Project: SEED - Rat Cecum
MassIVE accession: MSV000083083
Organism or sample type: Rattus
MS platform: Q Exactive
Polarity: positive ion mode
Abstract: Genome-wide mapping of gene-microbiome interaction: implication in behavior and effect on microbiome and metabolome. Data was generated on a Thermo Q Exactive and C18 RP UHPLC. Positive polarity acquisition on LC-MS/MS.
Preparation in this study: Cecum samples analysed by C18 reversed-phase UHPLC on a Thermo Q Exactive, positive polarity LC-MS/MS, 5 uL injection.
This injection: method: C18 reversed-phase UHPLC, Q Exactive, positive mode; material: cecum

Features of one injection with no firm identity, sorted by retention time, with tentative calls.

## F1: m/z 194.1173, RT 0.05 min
[(58.0655, 2192) C3H8N+ (loss of C8H8O2) / (107.0493, 433) C7H7O+ (loss of C4H9NO) / (135.0439, 6616) C8H7O2+ (loss of C3H9N) / (136.0476, 326) / (194.1174, 9999) C11H16NO2+ (precursor)]
Interpretation: Tentatively (4-carboxyphenyl)methyl-trimethylazanium, C[N+](C)(C)Cc1ccc(C(=O)O)cc1 (C11H16NO2, [M]+). (p = 0.58).
Candidates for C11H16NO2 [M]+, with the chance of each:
(4-carboxyphenyl)methyl-trimethylazanium, C[N+](C)(C)Cc1ccc(C(=O)O)cc1 (0.58)
(3-carboxyphenyl)methyl-trimethylazanium, C[N+](C)(C)Cc1cccc(C(=O)O)c1 (0.06)
other (0.36)

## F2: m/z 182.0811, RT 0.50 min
[(69.0704, 616) C5H9+ (loss of C4H3NO3) / (84.0809, 1010) C5H10N+ (loss of C4H2O3) / (87.0440, 4187) C4H7O2+ (loss of C5H5NO) / (96.0443, 6005) C5H6NO+ (loss of C4H6O2) / (111.0557, 1566) / (119.0489, 2423) C8H7O+ (loss of CH5NO2) / (122.0601, 596) C7H8NO+ (loss of C2H4O2) / (123.0440, 2968) C7H7O2+ (loss of C2H5NO) / (136.0757, 9999) C8H10NO+ tyrosine immonium / (137.0711, 419) / (139.0868, 421) / (147.0446, 1577) C9H7O2+ (loss of H2O + NH3) / (154.0865, 591) C8H12NO2+ (loss of CO) / (154.0982, 531) / (164.0703, 1977) C9H10NO2+ (loss of H2O) / (165.0545, 3364) C9H9O3+ (loss of NH3) / (182.0802, 8451) C9H12NO3+ (precursor)]
Interpretation: [M+H]+ of C9H11NO3, probably Tyrosine, NC(Cc1ccc(O)cc1)C(=O)O. (p = 0.83).
Candidates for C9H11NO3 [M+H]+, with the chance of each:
Tyrosine, NC(Cc1ccc(O)cc1)C(=O)O (0.83)
other (0.17)

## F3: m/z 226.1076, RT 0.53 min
[(55.0547, 1930) C4H7+ (loss of C7H9NO4) / (70.0656, 1072) C4H8N+ (loss of C7H8O4) / (81.0338, 310) C5H5O+ (loss of C6H11NO3) / (82.0651, 381) C5H8N+ (loss of C6H8O4) / (83.0496, 1160) C5H7O+ (loss of C6H9NO3) / (84.0447, 366) C4H6NO+ (loss of C7H10O3) / (84.0811, 1415) C5H10N+ (loss of C6H6O4) / (86.0968, 455) C5H12N+ (loss of C6H4O4) / (96.0446, 558) C5H6NO+ (loss of C6H10O3) / (101.0596, 3130) C5H9O2+ (loss of C6H7NO2) / (108.0444, 465) C6H6NO+ (loss of C5H10O3) / (116.0711, 964) C5H10NO2+ (loss of C6H6O2) / (125.0712, 517) / (126.0549, 7743) C6H8NO2+ (loss of C5H8O2) / (157.0608, 3098) / (164.0713, 318) C9H10NO2+ (loss of C2H6O2) / (180.0659, 385) C9H10NO3+ (loss of C2H6O) / (208.1102, 782) / (209.1291, 420) / (226.1065, 9999) C11H16NO4+ (precursor)]
Interpretation: Ion formula probably C11H16NO4+. (p = 0.63).
Candidates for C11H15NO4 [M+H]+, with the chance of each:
5-(3-hydroxy-2-methyl-4-oxo-1-pyridinyl)pentanoic acid, Cc1c(O)c(=O)ccn1CCCCC(=O)O (0.35)
other (0.65)

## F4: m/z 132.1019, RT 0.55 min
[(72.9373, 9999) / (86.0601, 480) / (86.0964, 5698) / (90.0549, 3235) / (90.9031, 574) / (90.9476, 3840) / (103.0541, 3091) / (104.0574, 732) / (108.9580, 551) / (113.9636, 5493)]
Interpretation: Likely formula C6H13NO2 ([M+H]+, ion C6H14NO2+). Some main peaks are unassigned, so the spectrum may be mixed.

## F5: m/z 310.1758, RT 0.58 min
[(70.0654, 8764) C4H8N+ / (84.0811, 496) C5H10N+ / (98.0601, 1966) C5H8NO+ / (116.0704, 2309) C5H10NO2+ (loss of C10H14N2O2) / (126.0548, 1948) C6H8NO2+ (loss of C9H16N2O2) / (136.0756, 793) C8H10NO+ (loss of C7H14N2O3) / (167.1176, 408) C9H15N2O+ (loss of C6H9NO3) / (195.1121, 1399) C10H15N2O2+ (loss of C5H9NO2) / (213.1232, 9999) C10H17N2O3+ (loss of C5H7NO) / (310.1745, 3396) C15H24N3O4+ (precursor)]
Interpretation: Likely Pro-Pro-Pro, O=C(O)C1CCCN1C(=O)C1CCCN1C(=O)C1CCCN1 or a close isomer (C15H23N3O4, [M+H]+). (p = 0.78).
Candidates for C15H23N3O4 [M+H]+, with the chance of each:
Pro-Pro-Pro, O=C(O)C1CCCN1C(=O)C1CCCN1C(=O)C1CCCN1 (0.78)
other (0.22)

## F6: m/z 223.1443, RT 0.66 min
[(55.0546, 2364) C4H7+ (loss of C8H12N2O2) / (59.0492, 350) C3H7O+ (loss of C9H12N2O) / (70.0652, 307) C4H8N+ (loss of C8H11NO2) / (83.0492, 1218) C5H7O+ (loss of C7H12N2O) / (84.0808, 319) C5H10N+ (loss of C7H9NO2) / (84.9179, 291) / (87.0443, 446) C4H7O2+ (loss of C8H12N2) / (101.0597, 4030) C5H9O2+ (loss of C7H10N2) / (123.0916, 7148) C7H11N2+ (loss of C5H8O2) / (124.0756, 406) C7H10NO+ (loss of C5H9NO) / (134.0598, 562) C8H8NO+ (loss of C4H11NO) / (165.0543, 431) / (176.1068, 536) C11H14NO+ (loss of CH5NO) / (223.1442, 9999) C12H19N2O2+ (precursor)]
Interpretation: Ion formula probably C12H19N2O2+. (p = 0.84)

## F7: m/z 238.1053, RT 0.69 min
[(55.0547, 519) C4H7+ (loss of C6H10NNaO4) / (101.0599, 875) C5H9O2+ (loss of C5H8NNaO2) / (121.0644, 1433) C8H9O+ (loss of C2H8NNaO3) / (130.0604, 336) / (137.1079, 488) / (138.0551, 1533) C7H8NO2+ (loss of C3H9NaO2) / (238.1048, 9999) C10H17NNaO4+ (precursor)]
Interpretation: Ion formula probably C10H17NNaO4+. This ion alone may not settle the call. (p = 0.62)

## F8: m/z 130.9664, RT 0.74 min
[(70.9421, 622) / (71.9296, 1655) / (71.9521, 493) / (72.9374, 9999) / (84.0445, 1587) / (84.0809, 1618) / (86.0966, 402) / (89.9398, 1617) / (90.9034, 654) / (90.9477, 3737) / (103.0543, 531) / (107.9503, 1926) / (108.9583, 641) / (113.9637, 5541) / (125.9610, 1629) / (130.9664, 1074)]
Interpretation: Reads as inorganic or metal-containing ion. (p = 0.80)

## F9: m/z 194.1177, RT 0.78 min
[(58.0656, 1925) C3H8N+ (loss of C8H8O2) / (107.0491, 360) C7H7O+ (loss of C4H9NO) / (135.0440, 5927) C8H7O2+ (loss of C3H9N) / (194.1174, 9999) C11H16NO2+ (precursor)]
Interpretation: Tentatively (4-carboxyphenyl)methyl-trimethylazanium, C[N+](C)(C)Cc1ccc(C(=O)O)cc1 (C11H16NO2, [M]+). (p = 0.58).
Candidates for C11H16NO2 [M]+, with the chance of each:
(4-carboxyphenyl)methyl-trimethylazanium, C[N+](C)(C)Cc1ccc(C(=O)O)cc1 (0.58)
(3-carboxyphenyl)methyl-trimethylazanium, C[N+](C)(C)Cc1cccc(C(=O)O)c1 (0.06)
other (0.36)

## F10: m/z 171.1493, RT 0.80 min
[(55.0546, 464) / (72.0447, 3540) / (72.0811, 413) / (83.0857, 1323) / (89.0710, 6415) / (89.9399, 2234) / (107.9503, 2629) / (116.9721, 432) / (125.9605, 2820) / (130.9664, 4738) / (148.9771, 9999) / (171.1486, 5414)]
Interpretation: Ion formula probably C9H19N2O+. Some main peaks are unassigned, so the spectrum may be mixed.

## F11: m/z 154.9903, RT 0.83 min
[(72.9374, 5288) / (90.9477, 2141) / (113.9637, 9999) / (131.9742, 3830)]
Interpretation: Reads as inorganic or metal-containing ion. (p = 0.80)

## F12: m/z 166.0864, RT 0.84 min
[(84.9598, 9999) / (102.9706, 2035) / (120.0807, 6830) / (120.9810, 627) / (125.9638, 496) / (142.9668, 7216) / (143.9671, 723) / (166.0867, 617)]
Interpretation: The ion is C9H12NO2+. Some main peaks are unassigned, so the spectrum may be mixed.

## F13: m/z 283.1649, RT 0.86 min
[(60.9607, 344) / (71.0952, 394) / (83.0608, 1990) C4H7N2+ / (101.0600, 814) C5H9O2+ (loss of C9H14N2O2) / (130.9013, 417) / (183.1131, 2174) C9H15N2O2+ (loss of C5H8O2) / (206.8147, 424) / (283.1648, 9999) C14H23N2O4+ (precursor)]
Interpretation: Ion formula probably C14H23N2O4+. This ion alone may not settle the call. (p = 0.86)

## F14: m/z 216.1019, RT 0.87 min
[(96.0443, 2666) C5H6NO+ (loss of C8H8O) / (121.0647, 9999) C8H9O+ (loss of C5H5NO) / (157.0260, 1592) / (216.1016, 1688) C13H14NO2+ (precursor)]
Interpretation: Likely formula C13H13NO2 ([M+H]+, ion C13H14NO2+). (p = 0.81)

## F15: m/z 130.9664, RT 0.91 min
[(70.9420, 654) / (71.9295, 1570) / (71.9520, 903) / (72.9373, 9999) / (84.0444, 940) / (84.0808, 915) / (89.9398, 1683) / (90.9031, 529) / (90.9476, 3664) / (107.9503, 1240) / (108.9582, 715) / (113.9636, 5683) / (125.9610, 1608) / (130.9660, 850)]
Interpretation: Reads as inorganic or metal-containing ion. (p = 0.80)

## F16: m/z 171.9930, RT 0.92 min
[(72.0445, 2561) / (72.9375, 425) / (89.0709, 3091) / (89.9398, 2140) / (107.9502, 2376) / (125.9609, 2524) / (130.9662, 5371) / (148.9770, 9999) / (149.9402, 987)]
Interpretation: Reads as inorganic or metal-containing ion. (p = 0.80)
